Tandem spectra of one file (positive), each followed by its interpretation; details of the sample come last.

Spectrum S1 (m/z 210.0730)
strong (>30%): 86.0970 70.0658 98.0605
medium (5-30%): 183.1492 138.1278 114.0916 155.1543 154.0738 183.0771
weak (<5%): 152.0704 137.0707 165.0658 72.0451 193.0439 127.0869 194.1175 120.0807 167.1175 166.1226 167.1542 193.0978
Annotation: Best ion formula, uncertain: C8H13NNaO4+. This ion alone may not settle the call. Estimated probability 0.56. Observed at 4.4 min.
Peak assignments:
- 152.0704 C8H10NO2+ (loss of H3NaO2)
- 114.0916 C6H12NO+ (loss of C2HNaO3)
- 98.0605 C5H8NO+
- 86.0970 C5H12N+
- 70.0658 C4H8N+

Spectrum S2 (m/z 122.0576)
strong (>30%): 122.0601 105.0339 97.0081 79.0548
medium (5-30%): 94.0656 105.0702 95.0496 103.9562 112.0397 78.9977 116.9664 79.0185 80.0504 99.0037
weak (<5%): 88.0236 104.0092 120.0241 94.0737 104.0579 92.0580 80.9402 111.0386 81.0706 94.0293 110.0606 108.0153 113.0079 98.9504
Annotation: Ion C7H8NO+, likely [M+H]+ of C7H7NO; structure open. Estimated probability 0.81. Observed at 4.4 min.
Peak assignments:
- 122.0601 precursor
- 105.0339 C7H5O+ (loss of NH3)
- 95.0496 C6H7O+ (loss of HCN)
- 94.0656 C6H8N+ (loss of CO)
- 94.0293 C5H4NO+ (loss of C2H4)
- 80.0504 C5H6N+ (loss of C2H2O)
- 79.0548 C6H7+ (loss of HNCO)
- 79.0185 C5H3O+ (loss of C2H5N)
Possible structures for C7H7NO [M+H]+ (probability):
- 0.11 Benzamide, NC(=O)c1ccccc1
- 0.89 not listed

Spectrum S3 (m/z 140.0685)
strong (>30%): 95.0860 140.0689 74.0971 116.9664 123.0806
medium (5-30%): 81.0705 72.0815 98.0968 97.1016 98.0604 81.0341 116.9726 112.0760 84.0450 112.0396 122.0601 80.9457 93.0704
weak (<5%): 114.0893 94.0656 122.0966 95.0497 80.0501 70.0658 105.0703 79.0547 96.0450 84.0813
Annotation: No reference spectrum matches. Formula: undetermined. By mass alone: 98.0604 C5H8NO+, 84.0450 C4H6NO+. Observed at 4.5 min.

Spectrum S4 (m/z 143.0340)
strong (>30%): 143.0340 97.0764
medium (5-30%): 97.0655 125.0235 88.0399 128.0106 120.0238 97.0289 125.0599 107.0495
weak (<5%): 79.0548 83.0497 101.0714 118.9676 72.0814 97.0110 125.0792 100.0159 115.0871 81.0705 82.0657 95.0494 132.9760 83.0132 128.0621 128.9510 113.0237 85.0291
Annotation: Ion C6H7O4+, likely [M+H]+ of C6H6O4; structure open. Observed at 4.5 min.

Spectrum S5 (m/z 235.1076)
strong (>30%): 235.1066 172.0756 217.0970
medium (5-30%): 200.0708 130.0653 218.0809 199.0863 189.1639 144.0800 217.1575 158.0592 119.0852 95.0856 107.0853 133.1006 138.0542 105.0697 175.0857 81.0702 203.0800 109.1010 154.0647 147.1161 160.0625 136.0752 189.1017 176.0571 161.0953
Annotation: Ion C12H15N2O3+, likely [M+H]+ of C12H14N2O3; structure open. Estimated probability 0.76. Observed at 4.4 min.
Peak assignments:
- 235.1066 precursor
- 218.0809 C12H12NO3+ (loss of NH3)
- 217.0970 C12H13N2O2+ (loss of H2O)
- 200.0708 C12H10NO2+ (loss of H2O + NH3)
- 199.0863 C12H11N2O+ (loss of 2 H2O)
- 189.1017 C11H13N2O+ (loss of CH2O2)
- 172.0756 C11H10NO+ (loss of CH5NO2)
- 160.0625 C9H8N2O+•
- 154.0647 C11H8N+ (loss of CH7NO3)
- 147.1161 C11H15+ (loss of CN2O3)
- 138.0542 C7H8NO2+ (loss of C5H7NO)
- 136.0752 C8H10NO+ (loss of C4H5NO2)
- 133.1006 C10H13+
- 130.0653 C9H8N+
- 119.0852 C9H11+
- 109.1010 C8H13+
- 107.0853 C8H11+
- 105.0697 C8H9+
- 95.0856 C7H11+
- 81.0702 C6H9+

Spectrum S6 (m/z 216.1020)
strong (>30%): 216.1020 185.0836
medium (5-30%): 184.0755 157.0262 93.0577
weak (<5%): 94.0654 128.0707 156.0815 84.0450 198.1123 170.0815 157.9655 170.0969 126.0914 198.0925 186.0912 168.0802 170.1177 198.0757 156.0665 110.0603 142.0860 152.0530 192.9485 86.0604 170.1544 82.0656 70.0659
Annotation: Ion C13H14NO2+, likely [M+H]+ of C13H13NO2; structure open. Estimated probability 0.76. Observed at 4.5 min.
Peak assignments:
- 216.1020 precursor
- 198.0925 C13H12NO+ (loss of H2O)
- 186.0912 C12H12NO+ (loss of CH2O)
- 185.0836 C12H11NO+•
- 184.0755 C12H10NO+ (loss of CH4O)
- 170.0969 C12H12N+ (loss of CH2O2)
- 168.0802 C12H10N+ (loss of CH4O2)
- 156.0815 C11H10N+ (loss of C2H4O2)
- 128.0707 C6H10NO2+ (loss of C7H4)
- 110.0603 C6H8NO+
- 94.0654 C6H8N+
- 93.0577 C6H7N+•
- 84.0450 C4H6NO+

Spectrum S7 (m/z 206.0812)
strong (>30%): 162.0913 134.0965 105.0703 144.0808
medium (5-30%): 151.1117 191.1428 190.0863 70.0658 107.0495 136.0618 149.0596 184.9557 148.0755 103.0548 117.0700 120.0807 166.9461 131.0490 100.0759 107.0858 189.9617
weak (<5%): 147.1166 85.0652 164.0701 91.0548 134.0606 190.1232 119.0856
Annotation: Best ion formula, uncertain: C11H12NO3+. Estimated probability 0.78. Observed at 4.5 min.
Peak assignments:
- 164.0701 C9H10NO2+ (loss of C2H2O)
- 162.0913 C10H12NO+ (loss of CO2)
- 149.0596 C9H9O2+ (loss of C2H3NO)
- 148.0755 C9H10NO+ (loss of C2H2O2)
- 144.0808 C10H10N+ (loss of CH2O3)
- 134.0965 C9H12N+ (loss of C2O3)
- 131.0490 C9H7O+ (loss of C2H5NO2)
- 120.0807 C8H10N+ (loss of C3H2O3)
- 117.0700 C9H9+ (loss of C2H3NO3)
- 107.0858 C8H11+ (loss of C3HNO3)
- 107.0495 C7H7O+ (loss of C4H5NO2)
- 105.0703 C8H9+
- 103.0548 C8H7+
- 85.0652 C5H9O+
- 70.0658 C4H8N+

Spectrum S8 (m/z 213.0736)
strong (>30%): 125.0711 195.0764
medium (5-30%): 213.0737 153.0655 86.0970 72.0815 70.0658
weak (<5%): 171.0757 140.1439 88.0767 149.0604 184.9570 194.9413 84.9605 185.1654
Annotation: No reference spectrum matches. Formula: undetermined. Observed at 4.3 min.

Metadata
Organism: Streptomyces scabies
Acquired on: Q Exactive
Sample metadata: medium: MYM; genotype: wild type; extract: methanol
Project: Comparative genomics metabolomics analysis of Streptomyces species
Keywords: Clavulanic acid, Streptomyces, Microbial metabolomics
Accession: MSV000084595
